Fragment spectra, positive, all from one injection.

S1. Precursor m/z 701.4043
701.407 , 100 C34H62NaO13+ (precursor); 409.292 , 31; 315.104 , 24 C12H20NaO8+; 555.346 , 10 C28H52NaO9+; 410.294 , 8; 503.248 , 6; 531.276 , 4; 333.112 , 4; 239.163 , 3 C14H23O3+; 644.006 , 3; 556.348 , 3; 411.296 , 2; 532.284 , 2; 184.072 , 2; 169.044 , 2; 357.185 , 2; 211.129 , 2 C10H20NaO3+; 385.219 , 1
What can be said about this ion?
Tentatively CCCCCCCCCC(CC(=O)O)OC(=O)CC(CCCCCCC)OC1OC(C)C(O)C(O)C1OC1OC(C)C(O)C(O)C1O or a related isomer (C34H62O13, [M+Na]+). Likely class: Fatty Acyls. Observed at 7.4 min.
Possible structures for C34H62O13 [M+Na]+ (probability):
  CCCCCCCCCC(CC(=O)O)OC(=O)CC(CCCCCCC)OC1OC(C)C(O)C(O)C1OC1OC(C)C(O)C(O)C1O (0.38)
  not listed (0.62)

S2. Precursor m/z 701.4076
701.408 , 100 C34H62NaO13+ (precursor); 315.104 , 46; 409.291 , 45; 555.350 , 15; 531.275 , 9; 503.244 , 8; 316.110 , 6; 211.131 , 4; 333.116 , 4; 239.161 , 4 C12H24NaO3+; 357.186 , 3; 532.279 , 3; 504.249 , 3; 169.046 , 3 C6H10NaO4+; 184.073 , 2
Annotation?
Tentatively CCCCCCCCCC(CC(=O)O)OC(=O)CC(CCCCCCC)OC1OC(C)C(O)C(O)C1OC1OC(C)C(O)C(O)C1O or a related isomer (C34H62O13, [M+Na]+). Likely class: Fatty Acyls. Observed at 7.5 min.
Possible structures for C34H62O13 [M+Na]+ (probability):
  CCCCCCCCCC(CC(=O)O)OC(=O)CC(CCCCCCC)OC1OC(C)C(O)C(O)C1OC1OC(C)C(O)C(O)C1O (0.38)
  not listed (0.62)

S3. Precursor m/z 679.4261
153.127 , 100 C10H17O+; 181.158 , 75 C12H21O+; 199.169 , 70 C12H23O2+; 171.138 , 70 C10H19O2+; 129.054 , 56 C6H9O3+; 293.124 , 49 C12H21O8+; 147.065 , 47 C6H11O4+; 239.091 , 42 C12H15O5+; 163.147 , 39 C12H19+; 275.113 , 30 C12H19O7+; 85.026 , 26; 135.116 , 25 C10H15+; 213.074 , 22 C10H13O5+; 111.045 , 20; 201.075 , 19 C9H13O5+; 217.179 , 17 C12H25O3+; 257.102 , 17 C12H17O6+; 189.150 , 12; 172.142 , 11; 154.132 , 11; 97.063 , 10; 157.049 , 9 C7H9O4+; 369.303 , 9; 83.048 , 8 C5H7O+; 387.311 , 8 C22H43O5+; 159.065 , 8 C7H11O4+; 113.058 , 7; 125.097 , 6
What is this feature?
Tentatively CCCCCCCCCC(CC(=O)OC(CCCCCCC)CC(=O)O)OC1OC(C)C(O)C(O)C1OC1OC(C)C(O)C(O)C1O or a related isomer (C34H62O13, [M+H]+). Likely class: Fatty Acyls. Observed at 7.5 min.
Possible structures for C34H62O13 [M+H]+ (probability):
  CCCCCCCCCC(CC(=O)OC(CCCCCCC)CC(=O)O)OC1OC(C)C(O)C(O)C1OC1OC(C)C(O)C(O)C1O (0.18)
  CCCCCCCCCC(CC(=O)O)OC(=O)CC(CCCCCCC)OC1OC(C)C(O)C(O)C1OC1OC(C)C(O)C(O)C1O (0.14)
  not listed (0.68)

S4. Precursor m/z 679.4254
153.126 , 100 C10H17O+; 181.159 , 69 C12H21O+; 171.137 , 68 C10H19O2+; 199.168 , 65 C12H23O2+; 239.090 , 64 C12H15O5+; 163.147 , 60 C12H19+; 293.122 , 58 C12H21O8+; 257.103 , 38 C12H17O6+; 129.053 , 38; 147.066 , 25 C6H11O4+; 275.113 , 21 C12H19O7+; 184.069 , 21; 201.077 , 21; 71.047 , 19; 85.027 , 18 C4H5O2+; 217.180 , 17 C12H25O3+; 139.110 , 16 C9H15O+; 123.042 , 13; 148.065 , 12; 111.044 , 12 C6H7O2+; 294.123 , 11; 157.053 , 10; 95.085 , 10 C7H11+; 202.079 , 10; 195.064 , 10 C10H11O4+; 172.143 , 9; 105.069 , 8 C8H9+; 407.205 , 8
Best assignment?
Tentatively CCCCCCCCCC(CC(=O)OC(CCCCCCC)CC(=O)O)OC1OC(C)C(O)C(O)C1OC1OC(C)C(O)C(O)C1O or a related isomer (C34H62O13, [M+H]+). Likely class: Fatty Acyls. Observed at 7.5 min.
Possible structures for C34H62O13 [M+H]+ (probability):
  CCCCCCCCCC(CC(=O)OC(CCCCCCC)CC(=O)O)OC1OC(C)C(O)C(O)C1OC1OC(C)C(O)C(O)C1O (0.18)
  CCCCCCCCCC(CC(=O)O)OC(=O)CC(CCCCCCC)OC1OC(C)C(O)C(O)C1OC1OC(C)C(O)C(O)C1O (0.14)
  not listed (0.68)

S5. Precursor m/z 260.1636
175.061 , 100 C10H9NO2+•; 260.164 , 65 C16H22NO2+ (precursor); 147.066 , 19; 188.071 , 13; 114.984 , 8; 84.958 , 7; 105.071 , 6 C8H9+; 79.052 , 5; 174.053 , 5; 227.115 , 4
What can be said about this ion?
[M+H]+ of C16H21NO2; best candidate, uncertain: 2-heptyl-3-hydroxy-4(1H)-Quinolone, CCCCCCCc1nc2ccccc2c(O)c1O. Likely class: Quinolines and derivatives. A better scan would help confirm this. Observed at 7.6 min.
Possible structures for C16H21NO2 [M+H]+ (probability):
  2-heptyl-3-hydroxy-4(1H)-Quinolone, CCCCCCCc1nc2ccccc2c(O)c1O (0.51)
  4-heptyl-3-hydroxy-1H-quinolin-2-one, CCCCCCCc1c(O)c(=O)[nH]c2ccccc12 (0.03)
  not listed (0.46)

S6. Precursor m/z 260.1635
175.062 , 100 C10H9NO2+•; 260.163 , 71 C16H22NO2+ (precursor); 147.066 , 19; 89.091 , 5; 158.053 , 5; 144.003 , 4; 129.064 , 4
Best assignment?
[M+H]+ of C16H21NO2; best candidate, uncertain: 2-heptyl-3-hydroxy-4(1H)-Quinolone, CCCCCCCc1nc2ccccc2c(O)c1O. Likely class: Quinolines and derivatives. Observed at 7.6 min.
Possible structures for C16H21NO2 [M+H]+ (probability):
  2-heptyl-3-hydroxy-4(1H)-Quinolone, CCCCCCCc1nc2ccccc2c(O)c1O (0.57)
  not listed (0.43)

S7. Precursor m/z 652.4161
511.401 , 100; 199.135 , 29 C14H17N+•; 513.398 , 18; 652.417 , 13 C32H63NO10P+ (precursor); 153.128 , 13; 255.160 , 13 C14H23O4+; 371.167 , 12; 184.074 , 12; 242.173 , 11 C13H24NO3+; 349.126 , 9; 105.071 , 9; 384.746 , 9; 147.065 , 7 C6H11O4+; 273.113 , 7; 425.268 , 7 C20H42O7P+; 164.932 , 7; 436.826 , 7; 516.122 , 7; 118.007 , 7; 312.993 , 7; 649.316 , 7; 422.815 , 6; 532.014 , 6; 413.266 , 6 C19H42O7P+; 451.392 , 6; 601.307 , 6; 317.801 , 6; 332.034 , 6
Best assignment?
The ion is C32H63NO10P+. Likely class: Glycerophospholipids. A better scan would help confirm this. Observed at 7.7 min.

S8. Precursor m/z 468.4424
368.352 , 100 C23H46NO2+; 468.440 , 82 C29H58NO3+ (precursor); 311.293 , 36 C20H39O2+; 328.320 , 10 C20H42NO2+; 123.123 , 5; 412.368 , 5; 102.089 , 5; 323.232 , 4
Annotation?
Tentatively CCCCCCCCCCCCCCCCCC(=O)OCCN1C(C)(C)CC(O)CC1(C)C or a related isomer (C29H57NO3, [M+H]+). Likely class: Fatty Acyls. A better scan would help confirm this. Observed at 7.7 min.
Possible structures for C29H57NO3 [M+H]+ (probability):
  CCCCCCCCCCCCCCCCCC(=O)OCCN1C(C)(C)CC(O)CC1(C)C (0.69)
  not listed (0.31)

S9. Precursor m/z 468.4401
368.353 , 100 C23H46NO2+; 468.440 , 98 C29H58NO3+ (precursor); 311.294 , 58 C20H39O2+; 369.355 , 37; 328.319 , 16 C20H42NO2+; 102.091 , 14 C5H12NO+; 85.064 , 7 C5H9O+
What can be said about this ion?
Tentatively CCCCCCCCCCCCCCCCCC(=O)OCCN1C(C)(C)CC(O)CC1(C)C or a related isomer (C29H57NO3, [M+H]+). Likely class: Fatty Acyls. Observed at 7.7 min.
Possible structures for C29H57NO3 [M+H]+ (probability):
  CCCCCCCCCCCCCCCCCC(=O)OCCN1C(C)(C)CC(O)CC1(C)C (0.60)
  not listed (0.40)

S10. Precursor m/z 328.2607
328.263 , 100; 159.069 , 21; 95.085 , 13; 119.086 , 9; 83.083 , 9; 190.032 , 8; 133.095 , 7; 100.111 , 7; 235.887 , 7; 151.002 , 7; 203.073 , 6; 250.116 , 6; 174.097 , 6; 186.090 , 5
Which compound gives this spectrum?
Best ion formula, uncertain: C22H34NO+. A better scan would help confirm this. Observed at 7.9 min.

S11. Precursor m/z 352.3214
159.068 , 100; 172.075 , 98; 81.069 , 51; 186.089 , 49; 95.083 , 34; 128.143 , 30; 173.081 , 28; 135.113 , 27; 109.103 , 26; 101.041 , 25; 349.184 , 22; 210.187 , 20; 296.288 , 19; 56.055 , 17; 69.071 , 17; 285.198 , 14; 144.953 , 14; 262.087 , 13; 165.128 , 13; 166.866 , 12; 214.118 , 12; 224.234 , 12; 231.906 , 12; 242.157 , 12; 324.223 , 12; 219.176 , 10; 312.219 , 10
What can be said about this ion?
Best ion formula, uncertain: C22H42NO2+. Some main peaks are unassigned, so the spectrum may be mixed. Observed at 8.0 min.

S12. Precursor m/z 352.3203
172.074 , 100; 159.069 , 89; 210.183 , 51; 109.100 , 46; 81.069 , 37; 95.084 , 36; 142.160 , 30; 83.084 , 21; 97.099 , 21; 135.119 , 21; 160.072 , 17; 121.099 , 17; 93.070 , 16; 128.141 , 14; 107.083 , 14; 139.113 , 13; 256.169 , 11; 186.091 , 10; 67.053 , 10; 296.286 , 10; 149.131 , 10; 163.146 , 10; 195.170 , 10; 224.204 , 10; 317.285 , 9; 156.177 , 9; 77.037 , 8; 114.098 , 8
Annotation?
Best ion formula, uncertain: C22H42NO2+. A better scan would help confirm this. Observed at 8.1 min.

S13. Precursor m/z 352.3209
142.160 , 100; 95.085 , 74 C7H11+; 210.185 , 66 C13H24NO+; 172.075 , 57; 156.173 , 45 C10H22N+; 109.100 , 44 C8H13+; 93.069 , 36 C7H9+; 159.067 , 35; 107.084 , 33 C8H11+; 81.070 , 33 C6H9+; 79.054 , 32 C6H7+; 121.100 , 27 C9H13+; 133.101 , 25 C10H13+; 224.202 , 23 C14H26NO+; 69.068 , 23; 177.166 , 22; 83.085 , 20 C6H11+; 91.054 , 18 C7H7+; 97.103 , 18; 105.069 , 17 C8H9+; 163.145 , 17; 175.148 , 16 C13H19+; 149.133 , 15; 135.117 , 15 C10H15+; 123.079 , 14 C8H11O+; 137.129 , 13; 196.171 , 12; 127.112 , 12 C8H15O+
Which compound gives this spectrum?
Best ion formula, uncertain: C22H42NO2+. Observed at 8.1 min.

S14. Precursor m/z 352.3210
95.085 , 100 C7H11+; 109.100 , 70 C8H13+; 81.069 , 66 C6H9+; 83.084 , 34 C6H11+; 153.127 , 29 C10H17O+; 107.086 , 26 C8H11+; 67.053 , 25 C5H7+; 135.115 , 24 C10H15+; 335.292 , 19 C22H39O2+; 137.133 , 18; 121.101 , 17 C9H13+; 123.115 , 17; 159.068 , 16; 307.301 , 15; 149.132 , 15 C11H17+; 169.160 , 15; 111.081 , 14 C7H11O+; 97.100 , 13 C7H13+; 161.133 , 12 C12H17+; 141.127 , 12 C9H17O+; 177.163 , 12 C13H21+; 317.285 , 11 C22H37O+; 195.171 , 11; 119.086 , 11 C9H11+; 267.158 , 9; 183.140 , 9; 133.102 , 8; 91.053 , 8 C7H7+
Identity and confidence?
Ion C22H42NO2+, likely [M+NH4]+ of C22H38O2; structure open. Observed at 8.2 min.

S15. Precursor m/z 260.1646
260.164 , 100 C16H22NO2+ (precursor); 175.062 , 85 C10H9NO2+•; 188.070 , 19 C11H10NO2+; 147.067 , 13 C9H9NO+•; 258.147 , 5; 133.054 , 5; 162.052 , 4; 151.085 , 4; 160.082 , 4; 101.949 , 3
What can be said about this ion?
Ion C16H22NO2+, likely [M+H]+ of C16H21NO2; structure open. Observed at 8.3 min.
Possible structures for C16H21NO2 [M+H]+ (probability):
  2-heptyl-3-hydroxy-4(1H)-Quinolone, CCCCCCCc1nc2ccccc2c(O)c1O (0.38)
  not listed (0.62)

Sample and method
Species: Pseudomonas aeruginosa
MS platform: impact
Study design: Pseudomonas aeruginosa PAO1 was grown statically for 72 h in synthetic cystic fibrosis sputum medium (SCFM1) with or without 0.5% porcine gastric mucin. The study asks how mucin changes secondary metabolite production, including siderophores. Uninoculated medium controls and standard mixes were also run.
Time: 72 h
Strain: PAO1
Medium: SCFM1
Study: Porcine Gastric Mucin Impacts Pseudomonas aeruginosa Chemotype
Tags: mucin, porcine gastric mucin, artificial sputum medium, ASM
Repository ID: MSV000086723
